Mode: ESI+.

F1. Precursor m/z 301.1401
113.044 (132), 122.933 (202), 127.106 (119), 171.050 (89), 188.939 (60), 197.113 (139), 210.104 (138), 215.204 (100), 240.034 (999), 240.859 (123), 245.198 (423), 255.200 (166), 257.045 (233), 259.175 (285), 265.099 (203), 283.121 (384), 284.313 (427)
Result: Best ion formula, uncertain: C16H22NaO4+. A better scan would help confirm this. RT 32.6 min.

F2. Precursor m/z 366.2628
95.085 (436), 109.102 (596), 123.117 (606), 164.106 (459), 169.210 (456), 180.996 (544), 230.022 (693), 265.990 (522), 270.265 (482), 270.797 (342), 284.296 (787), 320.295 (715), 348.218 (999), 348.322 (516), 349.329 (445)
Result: Best ion formula, uncertain: C21H36NO4+. A better scan would help confirm this. RT 32.7 min.

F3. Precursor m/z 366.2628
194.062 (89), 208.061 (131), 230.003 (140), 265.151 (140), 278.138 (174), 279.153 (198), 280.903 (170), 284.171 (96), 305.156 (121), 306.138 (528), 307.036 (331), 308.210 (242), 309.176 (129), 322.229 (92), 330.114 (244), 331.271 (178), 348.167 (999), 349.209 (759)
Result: Best ion formula, uncertain: C21H36NO4+. Much of the strong signal is not assigned to this ion. RT 32.7 min.

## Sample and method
Source: Homo sapiens
Acquired on: LTQ Velos ETD
Method: LC-MS/MS lipidomics, positive mode
Clinical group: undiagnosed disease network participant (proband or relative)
Material: blood plasma
Study: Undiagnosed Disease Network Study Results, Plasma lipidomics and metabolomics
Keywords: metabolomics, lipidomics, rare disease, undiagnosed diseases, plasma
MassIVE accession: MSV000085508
